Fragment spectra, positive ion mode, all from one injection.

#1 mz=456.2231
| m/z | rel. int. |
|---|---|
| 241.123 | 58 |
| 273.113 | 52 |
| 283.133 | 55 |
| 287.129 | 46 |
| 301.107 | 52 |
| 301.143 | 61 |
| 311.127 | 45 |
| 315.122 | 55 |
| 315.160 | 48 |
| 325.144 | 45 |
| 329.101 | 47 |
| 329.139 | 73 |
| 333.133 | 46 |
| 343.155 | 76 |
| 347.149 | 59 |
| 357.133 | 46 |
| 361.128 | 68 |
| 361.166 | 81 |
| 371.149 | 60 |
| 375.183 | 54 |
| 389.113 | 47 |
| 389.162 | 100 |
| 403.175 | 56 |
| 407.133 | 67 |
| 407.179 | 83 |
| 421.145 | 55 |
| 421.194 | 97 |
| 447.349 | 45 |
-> Ion C22H34NO9+, likely [M+NH4]+ of C22H30O9; structure open. Elutes at 6.9 min.

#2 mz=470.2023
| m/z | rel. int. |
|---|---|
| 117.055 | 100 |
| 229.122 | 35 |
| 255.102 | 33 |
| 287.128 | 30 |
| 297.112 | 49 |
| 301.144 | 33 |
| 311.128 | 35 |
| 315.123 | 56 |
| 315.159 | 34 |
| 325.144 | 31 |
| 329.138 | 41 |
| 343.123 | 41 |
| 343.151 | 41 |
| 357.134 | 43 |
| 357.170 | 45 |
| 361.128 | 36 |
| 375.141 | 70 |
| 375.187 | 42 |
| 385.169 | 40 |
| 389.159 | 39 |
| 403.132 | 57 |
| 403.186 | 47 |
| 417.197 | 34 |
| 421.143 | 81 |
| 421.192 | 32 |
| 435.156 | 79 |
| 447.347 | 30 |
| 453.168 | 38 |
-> Ion C22H32NO10+, likely [M+NH4]+ of C22H28O10; structure open. Elutes at 6.9 min.

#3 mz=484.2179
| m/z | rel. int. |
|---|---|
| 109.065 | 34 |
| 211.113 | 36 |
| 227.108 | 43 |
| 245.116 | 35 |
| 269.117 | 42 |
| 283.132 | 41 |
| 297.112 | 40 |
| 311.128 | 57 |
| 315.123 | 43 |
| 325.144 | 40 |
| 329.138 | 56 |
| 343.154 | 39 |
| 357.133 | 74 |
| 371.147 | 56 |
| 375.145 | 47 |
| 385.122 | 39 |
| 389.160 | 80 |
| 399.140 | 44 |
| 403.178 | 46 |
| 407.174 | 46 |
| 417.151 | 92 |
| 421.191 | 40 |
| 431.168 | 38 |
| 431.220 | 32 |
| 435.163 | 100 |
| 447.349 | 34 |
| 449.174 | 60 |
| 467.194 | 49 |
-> Ion C23H34NO10+, likely [M+NH4]+ of C23H30O10; structure open. Elutes at 7.0 min.

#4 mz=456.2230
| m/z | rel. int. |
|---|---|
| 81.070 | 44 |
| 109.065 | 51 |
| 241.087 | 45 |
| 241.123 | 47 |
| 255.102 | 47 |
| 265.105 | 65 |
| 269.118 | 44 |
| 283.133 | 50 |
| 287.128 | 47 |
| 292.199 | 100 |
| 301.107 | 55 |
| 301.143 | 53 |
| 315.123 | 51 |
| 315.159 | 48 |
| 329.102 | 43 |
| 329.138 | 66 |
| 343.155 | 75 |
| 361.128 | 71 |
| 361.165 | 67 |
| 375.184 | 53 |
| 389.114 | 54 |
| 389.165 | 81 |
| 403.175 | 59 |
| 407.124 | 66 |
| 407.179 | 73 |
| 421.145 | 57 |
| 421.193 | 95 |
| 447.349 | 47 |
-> Composition C22H34NO9+; not identified further. This scan alone may not settle the call. Elutes at 6.7 min.

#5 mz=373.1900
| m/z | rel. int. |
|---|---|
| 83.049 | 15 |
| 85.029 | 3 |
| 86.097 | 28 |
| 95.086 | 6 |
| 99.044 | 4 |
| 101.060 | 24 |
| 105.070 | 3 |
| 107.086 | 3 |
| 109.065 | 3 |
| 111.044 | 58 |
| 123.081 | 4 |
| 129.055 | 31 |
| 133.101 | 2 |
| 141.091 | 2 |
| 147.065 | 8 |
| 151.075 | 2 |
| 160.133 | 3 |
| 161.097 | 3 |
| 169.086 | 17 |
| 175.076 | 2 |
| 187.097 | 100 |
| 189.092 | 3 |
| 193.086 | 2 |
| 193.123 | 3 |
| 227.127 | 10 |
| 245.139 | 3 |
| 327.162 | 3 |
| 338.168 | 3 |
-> The ion at 187.097 would be the monomer if this is a proton-bound dimer. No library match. Formula: undetermined. Fragments with one fitting formula: 169.086 C9H13O3+, 147.065 C6H11O4+, 129.055 C6H9O3+, 111.044 C6H7O2+, 101.060 C5H9O2+, 95.086 C7H11+, 86.097 C5H12N+, 83.049 C5H7O+. Possible markers: 86.097 (leucine or isoleucine immonium). Elutes at 6.7 min.

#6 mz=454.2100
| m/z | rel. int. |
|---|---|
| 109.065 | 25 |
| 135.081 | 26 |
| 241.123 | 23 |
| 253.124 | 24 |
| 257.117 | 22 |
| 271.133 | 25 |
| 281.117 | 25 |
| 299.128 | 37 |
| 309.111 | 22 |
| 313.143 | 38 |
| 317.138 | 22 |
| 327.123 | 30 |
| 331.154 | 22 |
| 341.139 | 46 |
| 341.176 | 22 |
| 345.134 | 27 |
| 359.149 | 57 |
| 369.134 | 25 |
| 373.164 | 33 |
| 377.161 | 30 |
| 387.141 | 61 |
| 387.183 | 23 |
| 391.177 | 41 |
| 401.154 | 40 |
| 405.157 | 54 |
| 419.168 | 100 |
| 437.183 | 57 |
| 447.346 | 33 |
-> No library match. Formula: undetermined. Mass differences fit NH3 to 437.183. Fragments with one fitting formula: 135.081 C9H11O+, 109.065 C7H9O+. Elutes at 6.6 min.

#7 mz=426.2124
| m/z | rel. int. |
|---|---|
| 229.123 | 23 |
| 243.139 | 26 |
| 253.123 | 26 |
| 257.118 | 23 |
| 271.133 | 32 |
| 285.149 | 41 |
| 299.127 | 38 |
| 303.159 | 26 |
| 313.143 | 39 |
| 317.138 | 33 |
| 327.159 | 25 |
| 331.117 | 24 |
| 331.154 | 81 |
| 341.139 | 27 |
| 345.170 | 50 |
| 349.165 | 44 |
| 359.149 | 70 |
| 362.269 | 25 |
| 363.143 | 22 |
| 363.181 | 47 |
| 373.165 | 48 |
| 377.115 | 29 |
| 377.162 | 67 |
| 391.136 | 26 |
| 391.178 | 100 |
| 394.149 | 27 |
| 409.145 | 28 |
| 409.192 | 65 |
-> Ion C21H32NO8+, likely [M+NH4]+ of C21H28O8; structure open. Confidence 0.97. Elutes at 6.9 min.
Annotated peaks: 229.123: C15H17O2+; 243.139: C16H19O2+; 285.149: C18H21O3+; 299.127: C18H19O4+; 303.159: C18H23O4+; 313.143: C19H21O4+; 317.138: C18H21O5+; 327.159: C20H23O4+ (CH9NO4 lost); 331.117: C18H19O6+ (C3H13NO2 lost); 331.154: C19H23O5+ (C2H9NO3 lost); 341.139: C20H21O5+ (CH11NO3 lost); 345.170: C20H25O5+ (CH7NO3 lost); 349.165: C19H25O6+ (C2H7NO2 lost); 359.149: C20H23O6+ (CH9NO2 lost); 363.181: C20H27O6+ (CH5NO2 lost); 373.165: C21H25O6+ (2 H2O + NH3 lost)

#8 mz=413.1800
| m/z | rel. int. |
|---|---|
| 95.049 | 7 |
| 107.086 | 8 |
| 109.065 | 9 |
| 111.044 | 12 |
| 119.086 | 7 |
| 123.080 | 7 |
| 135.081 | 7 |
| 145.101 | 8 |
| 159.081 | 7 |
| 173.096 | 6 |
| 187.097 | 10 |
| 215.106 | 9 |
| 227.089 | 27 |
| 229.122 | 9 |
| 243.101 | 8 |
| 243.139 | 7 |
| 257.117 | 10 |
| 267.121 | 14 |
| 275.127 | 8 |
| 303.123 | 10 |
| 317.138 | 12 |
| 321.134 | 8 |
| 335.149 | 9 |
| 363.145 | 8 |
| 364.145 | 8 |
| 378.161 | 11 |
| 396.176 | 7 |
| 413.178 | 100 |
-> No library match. Formula: undetermined. Fragments with one fitting formula: 145.101 C11H13+, 123.080 C8H11O+, 119.086 C9H11+, 111.044 C6H7O2+, 109.065 C7H9O+, 107.086 C8H11+, 95.049 C6H7O+. Elutes at 6.8 min.

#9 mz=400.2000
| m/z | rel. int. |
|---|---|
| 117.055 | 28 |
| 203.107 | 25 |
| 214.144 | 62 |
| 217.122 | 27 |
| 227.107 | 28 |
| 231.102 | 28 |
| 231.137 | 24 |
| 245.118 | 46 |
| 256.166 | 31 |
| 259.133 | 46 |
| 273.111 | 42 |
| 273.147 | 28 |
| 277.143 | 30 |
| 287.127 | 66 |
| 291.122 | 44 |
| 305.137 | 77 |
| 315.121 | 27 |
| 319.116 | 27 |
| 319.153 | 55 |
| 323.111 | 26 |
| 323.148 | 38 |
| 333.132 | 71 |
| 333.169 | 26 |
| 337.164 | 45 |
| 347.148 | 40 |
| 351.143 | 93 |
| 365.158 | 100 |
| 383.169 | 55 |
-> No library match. Formula: undetermined. Fragments with one fitting formula: 117.055 C5H9O3+. Elutes at 6.7 min.

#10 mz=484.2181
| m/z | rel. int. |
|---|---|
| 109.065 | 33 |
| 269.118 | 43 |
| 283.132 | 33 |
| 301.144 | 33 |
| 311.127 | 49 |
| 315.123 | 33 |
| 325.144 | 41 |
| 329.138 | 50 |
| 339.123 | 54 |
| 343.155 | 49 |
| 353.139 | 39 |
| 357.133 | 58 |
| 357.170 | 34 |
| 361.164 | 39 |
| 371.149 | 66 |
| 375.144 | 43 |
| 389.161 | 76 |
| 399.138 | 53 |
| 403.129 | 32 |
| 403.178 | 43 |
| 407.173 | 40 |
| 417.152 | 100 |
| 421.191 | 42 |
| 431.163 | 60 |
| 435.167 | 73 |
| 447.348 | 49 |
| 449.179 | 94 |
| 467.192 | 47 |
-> Ion C23H34NO10+, likely [M+NH4]+ of C23H30O10; structure open. Confidence 0.94. Elutes at 6.7 min.
Annotated peaks: 109.065: C7H9O+; 301.144: C18H21O4+; 325.144: C20H21O4+; 339.123: C20H19O5+; 343.155: C20H23O5+; 353.139: C21H21O5+; 357.133: C20H21O6+; 357.170: C21H25O5+; 361.164: C20H25O6+; 371.149: C21H23O6+; 375.144: C20H23O7+; 467.192: C23H31O10+ (NH3 lost)

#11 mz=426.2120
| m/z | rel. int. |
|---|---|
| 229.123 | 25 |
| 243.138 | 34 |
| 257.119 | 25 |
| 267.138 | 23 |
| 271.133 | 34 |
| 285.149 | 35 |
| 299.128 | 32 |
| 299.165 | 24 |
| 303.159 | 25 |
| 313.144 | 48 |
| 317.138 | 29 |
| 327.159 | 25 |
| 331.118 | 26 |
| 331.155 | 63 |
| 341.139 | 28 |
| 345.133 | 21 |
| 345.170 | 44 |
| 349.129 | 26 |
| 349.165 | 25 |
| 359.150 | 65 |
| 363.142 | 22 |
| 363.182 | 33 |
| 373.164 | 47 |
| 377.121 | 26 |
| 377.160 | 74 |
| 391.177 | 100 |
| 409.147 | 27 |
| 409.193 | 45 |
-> Ion C21H32NO8+, likely [M+NH4]+ of C21H28O8; structure open. Confidence 0.97. Elutes at 6.8 min.
Annotated peaks: 229.123: C15H17O2+; 243.138: C16H19O2+; 267.138: C18H19O2+; 285.149: C18H21O3+; 299.128: C18H19O4+; 299.165: C19H23O3+; 303.159: C18H23O4+; 313.144: C19H21O4+; 317.138: C18H21O5+; 327.159: C20H23O4+ (CH9NO4 lost); 331.118: C18H19O6+ (C3H13NO2 lost); 331.155: C19H23O5+ (C2H9NO3 lost); 341.139: C20H21O5+ (CH11NO3 lost); 345.133: C19H21O6+ (C2H11NO2 lost); 345.170: C20H25O5+ (CH7NO3 lost); 349.129: C18H21O7+ (C3H11NO lost); 349.165: C19H25O6+ (C2H7NO2 lost); 359.150: C20H23O6+ (CH9NO2 lost); 373.164: C21H25O6+ (2 H2O + NH3 lost); 377.160: C20H25O7+ (CH7NO lost)

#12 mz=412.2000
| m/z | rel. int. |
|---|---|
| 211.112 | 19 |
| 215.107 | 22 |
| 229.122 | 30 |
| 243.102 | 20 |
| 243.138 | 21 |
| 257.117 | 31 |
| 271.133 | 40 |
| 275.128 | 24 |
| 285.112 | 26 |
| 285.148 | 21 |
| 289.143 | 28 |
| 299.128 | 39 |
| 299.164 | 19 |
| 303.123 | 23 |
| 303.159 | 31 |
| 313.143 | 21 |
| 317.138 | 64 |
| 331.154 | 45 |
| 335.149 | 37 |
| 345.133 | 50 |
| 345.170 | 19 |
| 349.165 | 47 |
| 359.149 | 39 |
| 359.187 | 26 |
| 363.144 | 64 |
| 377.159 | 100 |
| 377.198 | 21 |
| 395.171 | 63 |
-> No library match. Formula: undetermined. Elutes at 6.8 min.

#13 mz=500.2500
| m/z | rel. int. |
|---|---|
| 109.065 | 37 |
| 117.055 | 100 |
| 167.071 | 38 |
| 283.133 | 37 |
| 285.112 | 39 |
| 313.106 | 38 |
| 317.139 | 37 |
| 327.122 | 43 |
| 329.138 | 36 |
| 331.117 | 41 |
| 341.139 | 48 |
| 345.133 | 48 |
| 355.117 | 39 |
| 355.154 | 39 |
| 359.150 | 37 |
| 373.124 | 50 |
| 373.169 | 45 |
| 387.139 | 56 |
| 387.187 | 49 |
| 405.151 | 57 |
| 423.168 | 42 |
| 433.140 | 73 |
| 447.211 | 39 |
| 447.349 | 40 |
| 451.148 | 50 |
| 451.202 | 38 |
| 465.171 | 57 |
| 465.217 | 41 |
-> Best ion formula, uncertain: C24H38NO10+. This spectrum alone may not be enough to confirm it. Some main peaks are unassigned, so the spectrum may be mixed. Elutes at 6.8 min.

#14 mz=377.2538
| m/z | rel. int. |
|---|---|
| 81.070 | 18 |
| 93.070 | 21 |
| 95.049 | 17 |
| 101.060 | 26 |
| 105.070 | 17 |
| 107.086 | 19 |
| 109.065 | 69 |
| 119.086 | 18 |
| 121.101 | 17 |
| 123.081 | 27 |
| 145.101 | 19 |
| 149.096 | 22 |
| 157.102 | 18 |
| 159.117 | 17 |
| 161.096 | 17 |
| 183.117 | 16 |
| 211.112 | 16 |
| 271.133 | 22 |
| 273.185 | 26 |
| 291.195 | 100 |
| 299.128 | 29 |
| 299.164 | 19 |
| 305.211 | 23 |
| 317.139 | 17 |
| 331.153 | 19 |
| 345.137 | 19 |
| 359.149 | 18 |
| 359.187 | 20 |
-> Ion C19H37O7+, likely [M+H]+ of C19H36O7; structure open. Likely class: Fatty Acyls. This scan alone may not settle the call. Confidence 0.92. Elutes at 6.8 min.
Annotated peaks: 81.070: C6H9+; 93.070: C7H9+; 95.049: C6H7O+; 101.060: C5H9O2+; 105.070: C8H9+; 107.086: C8H11+; 109.065: C7H9O+; 119.086: C9H11+; 121.101: C9H13+; 123.081: C8H11O+; 145.101: C11H13+; 149.096: C10H13O+; 157.102: C12H13+; 159.117: C12H15+; 161.096: C11H13O+; 183.117: C14H15+; 273.185: C18H25O2+; 291.195: C18H27O3+ (CH10O4 lost); 305.211: C19H29O3+ (H8O4 lost)

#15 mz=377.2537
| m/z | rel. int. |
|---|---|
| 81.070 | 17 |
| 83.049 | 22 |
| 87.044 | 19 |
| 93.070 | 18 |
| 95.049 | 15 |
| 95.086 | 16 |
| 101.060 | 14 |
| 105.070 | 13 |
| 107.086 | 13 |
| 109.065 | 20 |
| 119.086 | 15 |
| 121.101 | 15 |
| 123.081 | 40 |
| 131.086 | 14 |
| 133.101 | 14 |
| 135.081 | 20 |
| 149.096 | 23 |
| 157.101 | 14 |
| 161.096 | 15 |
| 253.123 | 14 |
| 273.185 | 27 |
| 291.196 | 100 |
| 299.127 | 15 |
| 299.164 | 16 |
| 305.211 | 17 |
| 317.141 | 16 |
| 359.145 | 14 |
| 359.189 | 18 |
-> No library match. Candidate ion formulas, none certain: C19H37O7+ (83% of fragment height). The first would be C19H36O7 as [M+H]+. Under C19H37O7+: peaks explained: 305.211 C19H29O3+, 291.196 C18H27O3+, 273.185 C18H25O2+, 161.096 C11H13O+, 157.101 C12H13+, 149.096 C10H13O+, 135.081 C9H11O+, 133.101 C10H13+, 131.086 C10H11+, 123.081 C8H11O+, 121.101 C9H13+, 119.086 C9H11+, 109.065 C7H9O+, 107.086 C8H11+, 105.070 C8H9+, 101.060 C5H9O2+, 95.086 C7H11+, 95.049 C6H7O+, 93.070 C7H9+, 87.044 C4H7O2+, 83.049 C5H7O+, 81.070 C6H9+. Elutes at 6.9 min.

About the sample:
Source given for the study: environmental samples
Acquired on: Q Exactive
Study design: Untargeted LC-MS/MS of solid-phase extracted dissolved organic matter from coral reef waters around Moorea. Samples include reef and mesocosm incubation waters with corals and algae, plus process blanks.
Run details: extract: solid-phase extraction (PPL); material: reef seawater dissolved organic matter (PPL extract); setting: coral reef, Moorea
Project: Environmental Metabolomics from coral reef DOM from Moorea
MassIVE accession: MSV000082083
